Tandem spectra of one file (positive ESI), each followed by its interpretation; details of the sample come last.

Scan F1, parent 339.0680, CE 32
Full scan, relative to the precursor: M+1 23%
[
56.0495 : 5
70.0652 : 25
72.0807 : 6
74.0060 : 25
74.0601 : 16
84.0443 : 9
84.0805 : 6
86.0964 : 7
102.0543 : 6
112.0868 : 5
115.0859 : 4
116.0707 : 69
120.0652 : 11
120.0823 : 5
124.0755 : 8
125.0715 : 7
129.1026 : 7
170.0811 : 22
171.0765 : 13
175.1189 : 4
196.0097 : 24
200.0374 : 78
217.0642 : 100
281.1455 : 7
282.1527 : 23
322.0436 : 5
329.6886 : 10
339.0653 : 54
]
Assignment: Low-mass fragments fit 129.1026 C6H13N2O+, 125.0715 C6H9N2O+, 124.0755 C7H10NO+, 120.0652 C4H10NO3+, 116.0707 C5H10NO2+, 112.0868 C5H10N3+, 86.0964 C5H12N+, 84.0805 C5H10N+, 84.0443 C4H6NO+, 74.0601 C3H8NO+, 72.0807 C4H10N+, 70.0652 C4H8N+, 56.0495 C3H6N+. Possible markers: 70.0652 (proline immonium). Candidate ion formulas, none certain: C11H19N2O6S2+ (85% of fragment height). RT 3.8 min.

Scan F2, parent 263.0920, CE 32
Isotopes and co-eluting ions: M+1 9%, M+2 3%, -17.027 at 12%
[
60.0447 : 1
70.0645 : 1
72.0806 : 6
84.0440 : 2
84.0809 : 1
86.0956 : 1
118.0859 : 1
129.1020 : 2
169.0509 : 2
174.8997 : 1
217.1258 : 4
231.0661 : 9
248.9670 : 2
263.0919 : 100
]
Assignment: Precursor loses CH4O to 231.0661. Low-mass fragments fit 169.0509 C9H5N4+, 129.1020 C6H13N2O+, 118.0859 C5H12NO2+, 84.0809 C5H10N+, 84.0440 C4H6NO+, 72.0806 C4H10N+, 60.0447 C2H6NO+. Possible markers: 84.0809 (lysine or pipecolate immonium), 84.0440 (glutamate or glutamine fragment). RT 3.9 min.

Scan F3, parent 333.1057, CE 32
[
84.0445 : 11 [C4H6NO+]
84.0809 : 50 [C5H10N+]
101.1074 : 5 [C5H13N2+]
102.0549 : 4 [C4H8NO2+]
129.1024 : 52 [C6H13N2O+]
130.0865 : 36 [C6H12NO2+]
141.0660 : 6 [C6H9N2O2+]
147.1127 : 33 [C6H15N2O2+]
158.0606 : 6 [C10H8NO+]
159.0907 : 5
169.0601 : 7 [C7H9N2O3+]
170.0611 : 10 [C11H8NO+]
186.1236 : 9
204.0640 : 6 [C9H11NNaO3+]
204.1343 : 26
287.0201 : 5
315.1659 : 100
316.1628 : 5
333.1060 : 6 [precursor]
]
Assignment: The ion is C14H18N2NaO6+. Likely class: Carboxylic acids and derivatives. A better scan would help confirm this. The spectrum may be mixed. RT 3.8 min.

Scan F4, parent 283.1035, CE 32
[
70.0654 : 9 [C4H8N+]
84.0444 : 21 [C4H6NO+]
86.0967 : 7 [C5H12N+]
151.0617 : 100 [C6H7N4O+]
268.9795 : 4
]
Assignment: Ion C11H15N4O5+, likely [M+H]+ of C11H14N4O5; structure open. The spectrum may be mixed. RT 3.7 min.

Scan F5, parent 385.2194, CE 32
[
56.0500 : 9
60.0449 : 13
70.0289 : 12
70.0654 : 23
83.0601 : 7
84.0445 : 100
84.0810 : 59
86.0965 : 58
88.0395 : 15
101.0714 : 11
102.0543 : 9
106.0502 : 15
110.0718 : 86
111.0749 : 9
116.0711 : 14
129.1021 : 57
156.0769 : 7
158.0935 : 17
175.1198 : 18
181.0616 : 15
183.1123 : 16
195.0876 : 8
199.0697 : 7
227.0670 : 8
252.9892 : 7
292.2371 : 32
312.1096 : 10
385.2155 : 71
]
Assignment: Low-mass fragments fit 156.0769 C6H10N3O2+, 129.1021 C6H13N2O+, 116.0711 C5H10NO2+, 110.0718 C5H8N3+, 106.0502 C3H8NO3+, 101.0714 C4H9N2O+, 88.0395 C3H6NO2+, 86.0965 C5H12N+, 84.0810 C5H10N+, 84.0445 C4H6NO+, 83.0601 C4H7N2+, 70.0654 C4H8N+, 70.0289 C3H4NO+, 60.0449 C2H6NO+, 56.0500 C3H6N+. Possible markers: 110.0718 (histidine immonium), 86.0965 (leucine or isoleucine immonium), 84.0810 (lysine or pipecolate immonium). Candidate ion formulas, none certain: C16H29N6O5+ (94% of fragment height). The spectrum may be mixed. RT 3.6 min.

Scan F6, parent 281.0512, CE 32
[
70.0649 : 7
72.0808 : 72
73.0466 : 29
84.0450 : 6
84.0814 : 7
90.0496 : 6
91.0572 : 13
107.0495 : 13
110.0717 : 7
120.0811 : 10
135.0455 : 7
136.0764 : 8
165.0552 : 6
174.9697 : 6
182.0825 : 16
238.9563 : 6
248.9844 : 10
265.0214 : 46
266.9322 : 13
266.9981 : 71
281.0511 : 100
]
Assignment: Likely siloxane background ion. RT 3.7 min.

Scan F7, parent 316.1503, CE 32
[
56.0498 : 35 [C3H6N+]
70.0652 : 26 [C4H8N+]
72.0809 : 13 [C4H10N+]
74.0601 : 100 [C3H8NO+]
84.0444 : 75 [C4H6NO+]
86.0965 : 14 [C5H12N+]
102.0547 : 13 [C4H8NO2+]
110.0723 : 15
112.0874 : 14 [C5H10N3+]
115.0867 : 11 [C5H11N2O+]
116.0710 : 23 [C5H10NO2+]
119.0495 : 6 [C8H7O+]
129.0662 : 11 [C5H9N2O2+]
136.0758 : 57 [C8H10NO+]
165.0538 : 15
171.0759 : 19 [C7H11N2O3+]
182.0820 : 11 [C9H12NO3+]
183.1245 : 7
187.1076 : 31 [C8H15N2O3+]
189.0859 : 12
203.1033 : 12 [C8H15N2O4+]
217.0815 : 13 [C8H13N2O5+ (loss of C5H9NO)]
239.1515 : 13
256.1293 : 7 [C11H18N3O4+ (loss of C2H4O2)]
267.1323 : 10
295.1277 : 12
300.1648 : 7
307.1342 : 24
]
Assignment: Tentative composition C13H22N3O6+. The spectrum may be mixed. RT 3.6 min.

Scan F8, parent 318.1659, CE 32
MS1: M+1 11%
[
86.0965 : 100 [C5H12N+]
90.0551 : 5 [C3H8NO2+]
116.0704 : 9 [C5H10NO2+]
124.0400 : 4 [C6H6NO2+]
170.0453 : 7 [C7H8NO4+]
183.1132 : 15 [C9H15N2O2+]
187.0720 : 6 [C7H11N2O4+]
201.1236 : 27 [C9H17N2O3+]
205.0820 : 38 [C7H13N2O5+]
229.1184 : 47 [C10H17N2O4+ (loss of C3H7NO2)]
318.1671 : 7 [precursor]
]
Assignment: [M+H]+ of C13H23N3O6; a weak lead is Ile-Asp-Ala, CCC(C)C(N)C(=O)NC(CC(=O)O)C(=O)NC(C)C(=O)O or something close to it. Likely class: Polypeptides. RT 3.6 min.
Chance of each structure for C13H23N3O6 [M+H]+: 0.34 Ile-Asp-Ala, CCC(C)C(N)C(=O)NC(CC(=O)O)C(=O)NC(C)C(=O)O; 0.09 Leu-Asp-Ala, CC(C)CC(N)C(=O)NC(CC(=O)O)C(=O)NC(C)C(=O)O; 0.57 not listed

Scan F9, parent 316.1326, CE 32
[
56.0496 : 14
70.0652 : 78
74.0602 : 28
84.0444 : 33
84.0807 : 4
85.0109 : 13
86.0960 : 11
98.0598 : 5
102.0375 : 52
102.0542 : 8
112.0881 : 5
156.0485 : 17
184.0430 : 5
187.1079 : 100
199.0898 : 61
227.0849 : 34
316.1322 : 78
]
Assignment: Candidate ion formulas, none certain: C13H22N3O4S+ (83% of fragment height). The first would be C13H21N3O4S as [M+H]+. Assuming C13H22N3O4S+: fragment formulas: 227.0849 C10H15N2O2S+, 199.0898 C9H15N2OS+, 187.1079 C8H15N2O3+, 184.0430 C8H10NO2S+, 156.0485 C7H10NOS+, 102.0542 C4H8NO2+, 102.0375 C4H8NS+, 98.0598 C5H8NO+, 86.0960 C5H12N+, 85.0109 C4H5S+, 84.0807 C5H10N+, 84.0444 C4H6NO+, 74.0602 C3H8NO+, 70.0652 C4H8N+, 56.0496 C3H6N+. The spectrum may be mixed. RT 3.8 min.

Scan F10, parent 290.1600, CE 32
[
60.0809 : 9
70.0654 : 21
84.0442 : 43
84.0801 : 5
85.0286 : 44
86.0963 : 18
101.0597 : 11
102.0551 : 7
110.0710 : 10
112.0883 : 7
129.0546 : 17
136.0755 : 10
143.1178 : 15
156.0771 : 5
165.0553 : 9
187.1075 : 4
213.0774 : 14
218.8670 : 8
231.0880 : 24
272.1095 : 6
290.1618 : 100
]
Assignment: Low-mass fragments fit 156.0771 C6H10N3O2+, 143.1178 C7H15N2O+, 129.0546 C6H9O3+, 110.0710 C5H8N3+, 102.0551 C4H8NO2+, 101.0597 C5H9O2+, 86.0963 C5H12N+, 85.0286 C4H5O2+, 84.0442 C4H6NO+, 70.0654 C4H8N+, 60.0809 C3H10N+. Possible markers: 110.0710 (histidine immonium), 86.0963 (leucine or isoleucine immonium), 85.0286 (the acylcarnitine marker). The spectrum may be mixed. RT 3.7 min.

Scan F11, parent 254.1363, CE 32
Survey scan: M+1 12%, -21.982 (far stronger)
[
107.0102 : 5 [C4H4NaO2+]
195.0631 : 100 [C8H12NaO4+ (loss of C3H9N)]
254.1364 : 12 [precursor]
]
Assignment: Tentatively the lipid CAR 4:0 (C11H21NO4, [M+Na]+). RT 3.7 min.

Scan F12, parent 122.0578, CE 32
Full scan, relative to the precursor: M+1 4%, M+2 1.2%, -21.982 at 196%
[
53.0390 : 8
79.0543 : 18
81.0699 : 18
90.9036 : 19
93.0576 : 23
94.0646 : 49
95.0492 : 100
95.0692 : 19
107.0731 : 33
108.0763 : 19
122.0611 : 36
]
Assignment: Low-mass fragments fit 94.0646 C6H8N+, 53.0390 C4H5+. RT 3.7 min.

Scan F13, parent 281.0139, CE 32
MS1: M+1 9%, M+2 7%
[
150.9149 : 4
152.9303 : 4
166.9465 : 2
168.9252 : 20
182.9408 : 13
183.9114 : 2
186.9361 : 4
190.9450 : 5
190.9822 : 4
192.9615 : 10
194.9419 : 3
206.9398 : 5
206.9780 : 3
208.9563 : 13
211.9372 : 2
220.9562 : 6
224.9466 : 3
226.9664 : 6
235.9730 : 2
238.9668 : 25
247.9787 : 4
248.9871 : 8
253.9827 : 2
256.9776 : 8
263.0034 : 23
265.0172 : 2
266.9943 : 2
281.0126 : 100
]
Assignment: Likely inorganic or metal-containing ion. RT 3.8 min.

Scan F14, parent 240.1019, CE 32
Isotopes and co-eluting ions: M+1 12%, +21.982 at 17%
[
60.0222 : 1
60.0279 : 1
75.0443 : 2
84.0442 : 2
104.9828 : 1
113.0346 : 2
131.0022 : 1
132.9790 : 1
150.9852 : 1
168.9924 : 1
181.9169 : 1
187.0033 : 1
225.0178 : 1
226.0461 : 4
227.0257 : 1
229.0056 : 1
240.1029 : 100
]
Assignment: Low-mass fragments fit 75.0443 C3H7O2+. RT 3.6 min.

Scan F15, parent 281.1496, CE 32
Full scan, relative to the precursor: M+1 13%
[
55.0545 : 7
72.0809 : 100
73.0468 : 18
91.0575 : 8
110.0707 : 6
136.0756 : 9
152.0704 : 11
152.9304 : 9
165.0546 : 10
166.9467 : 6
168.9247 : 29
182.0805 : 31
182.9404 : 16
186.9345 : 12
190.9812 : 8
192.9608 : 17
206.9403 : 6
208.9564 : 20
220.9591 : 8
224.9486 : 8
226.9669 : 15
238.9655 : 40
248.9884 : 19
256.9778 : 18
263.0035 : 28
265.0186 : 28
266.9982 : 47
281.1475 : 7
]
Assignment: Likely Val-Tyr, CC(C)C(N)C(=O)NC(Cc1ccc(O)cc1)C(=O)O or a close isomer (C14H20N2O4, [M+H]+). Much of the strong signal is not assigned to this ion. RT 3.8 min.

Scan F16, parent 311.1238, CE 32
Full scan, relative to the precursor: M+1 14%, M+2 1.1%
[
84.0445 : 26 [C4H6NO+]
119.0490 : 8 [C8H7O+]
123.0439 : 17 [C7H7O2+]
130.0504 : 15 [C5H8NO3+ (piece *C(=O)CCC(N)C(=O)O)]
136.0757 : 79 [C8H10NO+ tyrosine immonium]
147.0447 : 14 [C9H7O2+]
158.9791 : 16 [C4HNO6+•]
165.0551 : 90 [C9H9O3+ (piece *C(Cc1ccc(O)cc1)C(=O)O)]
176.9897 : 13
182.0813 : 100 [C9H12NO3+ (piece *NC(Cc1ccc(O)cc1)C(=O)O)]
188.8605 : 6
202.0868 : 12 [C12H12NO2+]
247.0296 : 37
248.0962 : 10
265.0414 : 91
283.0506 : 9
294.0977 : 13 [C14H16NO6+ (loss of NH3)]
311.1232 : 16 [precursor]
]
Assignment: Likely Glutamyltyrosine, NC(CCC(=O)NC(Cc1ccc(O)cc1)C(=O)O)C(=O)O (C14H18N2O6, [M+H]+). RT 3.8 min.
Chance of each structure for C14H18N2O6 [M+H]+: 0.86 Glutamyltyrosine, NC(CCC(=O)NC(Cc1ccc(O)cc1)C(=O)O)C(=O)O; 0.14 not listed

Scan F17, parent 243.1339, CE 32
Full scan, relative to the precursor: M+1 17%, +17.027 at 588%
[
83.0603 : 13 [C4H7N2+]
84.0444 : 70 [C4H6NO+]
84.0806 : 5 [C5H10N+]
84.9599 : 6
86.0965 : 100 [C5H12N+]
104.1071 : 18 [C5H14NO+]
129.0661 : 10 [C5H9N2O2+]
129.1029 : 6 [C6H13N2O+]
132.1021 : 96 [C6H14NO2+]
141.0664 : 6 [C6H9N2O2+]
150.1280 : 9 [C10H16N+ (loss of CH3NO4)]
184.9126 : 7
197.1278 : 94 [C10H17N2O2+ (loss of CH2O2)]
198.1143 : 8
210.9895 : 5
214.9325 : 5
224.9171 : 6
229.0008 : 24
]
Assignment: Ion C11H19N2O4+, likely [M+H]+ of C11H18N2O4; structure open. Likely class: Carboxylic acids and derivatives. RT 3.7 min.
Chance of each structure for C11H18N2O4 [M+H]+: 0.04 3-(5-butan-2-yl-3,6-dioxopiperazin-2-yl)propanoic acid, CCC(C)C1NC(=O)C(CCC(=O)O)NC1=O; 0.04 PyroglutamylIsoleucine, CCC(C)C(NC(=O)C1CCC(=O)N1)C(=O)O; 0.04 Pyroglutamylleucine, CC(C)CC(NC(=O)C1CCC(=O)N1)C(=O)O; 0.88 not listed

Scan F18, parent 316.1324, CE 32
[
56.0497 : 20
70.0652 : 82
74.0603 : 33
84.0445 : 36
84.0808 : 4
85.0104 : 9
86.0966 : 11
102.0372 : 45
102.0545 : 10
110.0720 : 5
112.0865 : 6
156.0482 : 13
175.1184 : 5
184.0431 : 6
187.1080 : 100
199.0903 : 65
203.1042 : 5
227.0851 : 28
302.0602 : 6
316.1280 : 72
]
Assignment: Candidate ion formulas, none certain: C13H22N3O4S+ (90% of fragment height). The first would be C13H21N3O4S as [M+H]+. Assuming C13H22N3O4S+: peaks explained: 227.0851 C10H15N2O2S+, 199.0903 C9H15N2OS+, 187.1080 C8H15N2O3+, 184.0431 C8H10NO2S+, 156.0482 C7H10NOS+, 112.0865 C5H10N3+, 110.0720 C5H8N3+, 102.0545 C4H8NO2+, 102.0372 C4H8NS+, 86.0966 C5H12N+, 85.0104 C4H5S+, 84.0808 C5H10N+, 84.0445 C4H6NO+, 74.0603 C3H8NO+, 70.0652 C4H8N+, 56.0497 C3H6N+. The spectrum may be mixed. RT 3.9 min.

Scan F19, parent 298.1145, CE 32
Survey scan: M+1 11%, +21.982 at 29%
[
73.0469 : 5
152.0570 : 100 [C5H6N5O+]
266.0195 : 7
267.9975 : 8
281.0517 : 11
282.0512 : 21
283.0331 : 9
284.0310 : 23
]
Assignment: The ion is C11H16N5O5+. A better scan would help confirm this. RT 3.7 min.

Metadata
Source: Homo sapiens
Instrument: Thermo Q Exactive HF-X Orbitrap
Material: seminal plasma
Clinical group: low semen quality
Birth outcome: Live birth
This injection: seminal quality: LSQ
Title: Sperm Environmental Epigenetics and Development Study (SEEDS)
